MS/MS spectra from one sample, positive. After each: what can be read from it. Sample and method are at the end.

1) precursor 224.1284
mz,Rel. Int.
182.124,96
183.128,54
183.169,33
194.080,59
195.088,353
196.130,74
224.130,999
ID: Tentative formulas, best first: C12H18NO3+ (46% of fragment height). Observed at 3.8 min.

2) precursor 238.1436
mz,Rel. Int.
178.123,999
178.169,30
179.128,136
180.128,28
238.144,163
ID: Ion C13H20NO3+, likely [M+H]+ of C13H19NO3; structure open. A better scan would help confirm this. (p = 0.83). Observed at 4.9 min.
Fragment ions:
m/z 178.123 C11H16NO+ loss of C2H4O2
m/z 238.144 C13H20NO3+ precursor

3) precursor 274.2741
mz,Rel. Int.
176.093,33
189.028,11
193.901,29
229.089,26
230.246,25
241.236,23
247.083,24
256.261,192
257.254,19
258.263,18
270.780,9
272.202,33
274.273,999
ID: Ion formula probably C16H36NO2+. Observed at 5.3 min.

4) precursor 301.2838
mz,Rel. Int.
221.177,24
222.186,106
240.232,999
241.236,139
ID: [M+H]+ of C17H36N2O2; a weak lead is lauramidopropyl dimethylamine oxide, CCCCCCCCCCCC(=O)NCCC[N+](C)(C)[O-] or something close to it. A better scan would help confirm this. (p = 0.57). Observed at 5.3 min.
Fragment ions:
m/z 240.232 C15H30NO+ loss of C2H7NO
Candidates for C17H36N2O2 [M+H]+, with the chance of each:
lauramidopropyl dimethylamine oxide, CCCCCCCCCCCC(=O)NCCC[N+](C)(C)[O-], p=0.57
not listed, p=0.43

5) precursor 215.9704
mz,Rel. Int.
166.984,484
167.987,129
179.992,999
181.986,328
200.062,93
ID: The ion is C8H7ClNS2+. A better scan would help confirm this. Observed at 5.7 min.

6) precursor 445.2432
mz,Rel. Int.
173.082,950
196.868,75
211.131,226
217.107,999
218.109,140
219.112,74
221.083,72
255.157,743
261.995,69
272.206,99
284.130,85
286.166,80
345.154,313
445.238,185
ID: Ion formula probably C22H37O9+. Another ion of the same compound would help confirm this. Observed at 5.8 min.

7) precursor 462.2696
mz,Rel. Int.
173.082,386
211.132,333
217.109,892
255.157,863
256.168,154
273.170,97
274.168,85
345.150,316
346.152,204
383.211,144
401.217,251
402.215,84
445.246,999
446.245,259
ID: Not annotated. Observed at 5.8 min.

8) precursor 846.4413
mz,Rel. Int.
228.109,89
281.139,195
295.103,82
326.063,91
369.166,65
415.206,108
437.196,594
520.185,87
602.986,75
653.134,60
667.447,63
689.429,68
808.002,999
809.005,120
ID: Ion formula probably C48H64NO12+. Another ion of the same compound would help confirm this. Much of the strong signal is not assigned to this ion. Observed at 5.8 min.

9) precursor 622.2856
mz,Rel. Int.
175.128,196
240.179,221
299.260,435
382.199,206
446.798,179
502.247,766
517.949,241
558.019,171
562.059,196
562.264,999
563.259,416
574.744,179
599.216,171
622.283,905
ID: Ion formula probably C29H45NNaO12+. A better scan would help confirm this. Observed at 5.9 min.

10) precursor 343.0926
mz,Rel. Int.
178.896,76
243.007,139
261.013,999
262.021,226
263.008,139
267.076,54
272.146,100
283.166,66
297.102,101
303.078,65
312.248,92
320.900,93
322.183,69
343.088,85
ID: Tentative formulas, best first: C17H15N2O6+ (52% of fragment height). Observed at 6.2 min.

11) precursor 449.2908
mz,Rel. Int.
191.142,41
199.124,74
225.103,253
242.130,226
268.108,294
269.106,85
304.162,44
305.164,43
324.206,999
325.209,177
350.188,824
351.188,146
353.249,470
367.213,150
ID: [M+H]+ of C27H36N4O2; best candidate, uncertain: O=C(Nc1ccc(Cc2ccc(NC(=O)NC3CCCCC3)cc2)cc1)NC1CCCCC1. (p = 0.56). Observed at 6.3 min.
Fragment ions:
m/z 191.142 C13H19O+
m/z 225.103 C14H13N2O+
m/z 242.130 C16H18O2+•
m/z 268.108 C15H14N3O2+
m/z 305.164 C20H21N2O+
m/z 324.206 C20H26N3O+
m/z 353.249 C24H33O2+ loss of C3H4N4
m/z 367.213 C21H27N4O2+ loss of C6H10
Candidates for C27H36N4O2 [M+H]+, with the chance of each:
O=C(Nc1ccc(Cc2ccc(NC(=O)NC3CCCCC3)cc2)cc1)NC1CCCCC1, p=0.56
not listed, p=0.44

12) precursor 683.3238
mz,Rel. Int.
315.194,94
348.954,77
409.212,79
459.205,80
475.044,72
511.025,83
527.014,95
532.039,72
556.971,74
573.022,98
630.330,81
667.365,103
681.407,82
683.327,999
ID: Ion formula probably C32H52NaO14+. Observed at 6.3 min.

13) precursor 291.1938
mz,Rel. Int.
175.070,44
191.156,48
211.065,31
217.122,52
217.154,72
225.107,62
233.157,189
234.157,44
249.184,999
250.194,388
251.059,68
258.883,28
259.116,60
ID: Ion formula probably C18H27O3+. A better scan would help confirm this. (p = 0.88). Observed at 6.3 min.
Fragment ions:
m/z 217.122 C14H17O2+ loss of C4H10O
m/z 249.184 C16H25O2+ loss of C2H2O
Candidates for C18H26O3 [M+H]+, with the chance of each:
Inocoterone acetate, CCC1=C2CCC3(C)C(OC(C)=O)CCC3C2CCC1=O, p=0.10
not listed, p=0.90

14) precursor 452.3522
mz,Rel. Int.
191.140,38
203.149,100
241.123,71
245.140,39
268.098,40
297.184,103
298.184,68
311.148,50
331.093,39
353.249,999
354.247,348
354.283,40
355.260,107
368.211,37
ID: Ion formula probably C30H46NO2+. A better scan would help confirm this. Observed at 6.3 min.

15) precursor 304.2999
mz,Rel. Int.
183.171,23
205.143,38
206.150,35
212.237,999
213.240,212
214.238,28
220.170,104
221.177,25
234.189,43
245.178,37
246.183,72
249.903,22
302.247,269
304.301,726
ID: [M]+ of C21H38N; a weak lead is Benzododecinium, CCCCCCCCCCCC[N+](C)(C)Cc1ccccc1 or something close to it. Likely class: Benzene and substituted derivatives. (p = 0.70). Observed at 6.4 min.
Fragment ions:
m/z 212.237 C14H30N+ loss of C7H8
m/z 304.301 C21H38N+ precursor
Candidates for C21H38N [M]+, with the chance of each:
Benzododecinium, CCCCCCCCCCCC[N+](C)(C)Cc1ccccc1, p=0.70
not listed, p=0.30

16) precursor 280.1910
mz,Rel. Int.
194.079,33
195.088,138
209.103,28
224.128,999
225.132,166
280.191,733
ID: Ion C16H26NO3+, likely [M+H]+ of C16H25NO3; structure open. A better scan would help confirm this. (p = 0.70). Observed at 6.5 min.
Fragment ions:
m/z 195.088 C10H13NO3+•
m/z 224.128 C12H18NO3+ loss of C4H8
m/z 280.191 C16H26NO3+ precursor

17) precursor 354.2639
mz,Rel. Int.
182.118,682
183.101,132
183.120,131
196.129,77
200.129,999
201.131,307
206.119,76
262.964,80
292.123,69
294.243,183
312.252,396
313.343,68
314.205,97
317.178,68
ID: Ion formula probably C20H36NO4+. A better scan would help confirm this. Observed at 6.6 min.

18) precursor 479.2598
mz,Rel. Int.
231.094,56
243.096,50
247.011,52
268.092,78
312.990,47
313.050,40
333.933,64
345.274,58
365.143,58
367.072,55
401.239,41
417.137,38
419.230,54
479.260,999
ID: Ion formula probably C24H40NaO8+. Another ion of the same compound would help confirm this. Observed at 6.8 min.

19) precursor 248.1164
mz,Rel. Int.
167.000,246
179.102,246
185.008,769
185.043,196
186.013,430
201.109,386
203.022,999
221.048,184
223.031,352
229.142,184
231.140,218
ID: Ion formula probably C10H19ClN3O2+. A better scan would help confirm this. Much of the strong signal is not assigned to this ion. Observed at 6.8 min.

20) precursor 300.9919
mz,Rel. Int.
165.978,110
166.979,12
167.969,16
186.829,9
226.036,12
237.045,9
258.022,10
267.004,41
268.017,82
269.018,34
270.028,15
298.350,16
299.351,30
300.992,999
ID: The ion is C14H9N2S3+. A better scan would help confirm this. Observed at 6.9 min.

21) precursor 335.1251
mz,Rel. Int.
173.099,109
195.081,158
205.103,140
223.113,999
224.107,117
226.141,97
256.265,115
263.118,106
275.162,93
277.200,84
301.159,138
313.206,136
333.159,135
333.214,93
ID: Ion formula probably C19H20NaO4+. May be an in-source fragment. Observed at 7.0 min.

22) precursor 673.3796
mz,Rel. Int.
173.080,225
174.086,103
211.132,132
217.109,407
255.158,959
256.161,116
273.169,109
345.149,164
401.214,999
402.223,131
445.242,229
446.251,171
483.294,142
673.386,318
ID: The ion is C34H57O13+. Another ion of the same compound would help confirm this. (p = 0.93). Observed at 7.1 min.
Fragment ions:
m/z 173.080 C8H13O4+
m/z 255.158 C14H23O4+
m/z 273.169 C14H25O5+
m/z 345.149 C23H21O3+
m/z 402.223 C20H34O8+•
m/z 445.242 C22H37O9+
m/z 446.251 C22H38O9+•
m/z 483.294 C26H43O8+
m/z 673.386 C34H57O13+ precursor

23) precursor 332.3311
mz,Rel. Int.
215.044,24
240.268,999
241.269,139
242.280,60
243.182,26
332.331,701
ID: [M]+ of C23H42N; probably Benzyl-dimethyl-tetradecylammonium, CCCCCCCCCCCCCC[N+](C)(C)Cc1ccccc1 or a near isomer. Likely class: Benzene and substituted derivatives. A better scan would help confirm this. (p = 0.71). Observed at 7.2 min.
Fragment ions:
m/z 240.268 C16H34N+ loss of C7H8
m/z 332.331 C23H42N+ precursor
Candidates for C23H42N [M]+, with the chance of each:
Benzyl-dimethyl-tetradecylammonium, CCCCCCCCCCCCCC[N+](C)(C)Cc1ccccc1, p=0.71
benzyl-dodecyl-diethylazanium, CCCCCCCCCCCC[N+](CC)(CC)Cc1ccccc1, p=0.03
not listed, p=0.26

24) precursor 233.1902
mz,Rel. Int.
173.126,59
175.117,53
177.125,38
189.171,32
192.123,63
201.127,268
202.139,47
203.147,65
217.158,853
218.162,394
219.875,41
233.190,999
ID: Ion C16H25O+, likely [M+H]+ of C16H24O; structure open. A better scan would help confirm this. (p = 0.75). Observed at 7.2 min.
Fragment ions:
m/z 217.158 C15H21O+ loss of CH4
m/z 233.190 C16H25O+ precursor

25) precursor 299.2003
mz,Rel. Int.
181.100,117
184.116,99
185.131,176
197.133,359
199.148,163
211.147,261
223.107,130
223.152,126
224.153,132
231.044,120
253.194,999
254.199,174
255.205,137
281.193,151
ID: The ion is C20H27O2+. A better scan would help confirm this. (p = 0.97). Observed at 7.2 min.
Fragment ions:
m/z 197.133 C15H17+
m/z 199.148 C15H19+
m/z 211.147 C16H19+ loss of C4H8O2
m/z 253.194 C19H25+ loss of CH2O2

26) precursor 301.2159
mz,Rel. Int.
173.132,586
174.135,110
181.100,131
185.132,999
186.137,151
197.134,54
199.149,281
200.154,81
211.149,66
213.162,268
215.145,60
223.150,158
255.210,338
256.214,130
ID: The ion is C20H29O2+. A better scan would help confirm this. (p = 0.97). Observed at 7.2 min.
Fragment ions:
m/z 173.132 C13H17+
m/z 185.132 C14H17+
m/z 199.149 C15H19+
m/z 211.149 C16H19+ loss of C4H10O2
m/z 255.210 C19H27+ loss of CH2O2
Candidates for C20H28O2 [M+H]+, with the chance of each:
dehydroabietic acid, CC(C)c1ccc2c(c1)CCC1C(C)(C(=O)O)CCCC21C, p=0.09
CC(C)c1ccc2c(c1)CCC1C(C)(OC=O)CCCC21C, p=0.05
C=C1CC2C1CC=C1C2CCC2C(C)(C(=O)O)CCCC12C, p=0.03
not listed, p=0.83

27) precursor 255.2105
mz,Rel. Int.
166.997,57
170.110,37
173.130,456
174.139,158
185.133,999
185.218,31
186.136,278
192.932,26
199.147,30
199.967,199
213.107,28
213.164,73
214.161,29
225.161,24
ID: Ion formula probably C19H27+. May be an in-source fragment. Observed at 7.2 min.

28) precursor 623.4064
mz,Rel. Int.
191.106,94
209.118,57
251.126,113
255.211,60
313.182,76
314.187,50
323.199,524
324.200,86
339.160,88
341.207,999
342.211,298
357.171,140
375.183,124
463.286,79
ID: The ion is C40H56NaO4+. A better scan would help confirm this. (p = 0.93). Observed at 7.2 min.
Fragment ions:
m/z 191.106 C12H15O2+
m/z 209.118 C12H17O3+
m/z 251.126 C12H20NaO4+
m/z 255.211 C19H27+
m/z 339.160 C21H23O4+
m/z 341.207 C20H30NaO3+

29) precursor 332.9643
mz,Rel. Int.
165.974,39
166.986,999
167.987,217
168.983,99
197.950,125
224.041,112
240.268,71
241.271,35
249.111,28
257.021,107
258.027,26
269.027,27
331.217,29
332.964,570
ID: Likely inorganic or metal-containing ion. (p = 0.80). Observed at 7.3 min.

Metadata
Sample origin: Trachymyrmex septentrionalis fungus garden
Instrument: maXis
Study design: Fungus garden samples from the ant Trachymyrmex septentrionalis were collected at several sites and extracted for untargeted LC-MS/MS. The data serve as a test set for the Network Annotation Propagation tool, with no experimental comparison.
Run details: material: fungus garden; method: C18 reversed phase, ESI, maXis Q-TOF; extract: dichloromethane/methanol
Dataset: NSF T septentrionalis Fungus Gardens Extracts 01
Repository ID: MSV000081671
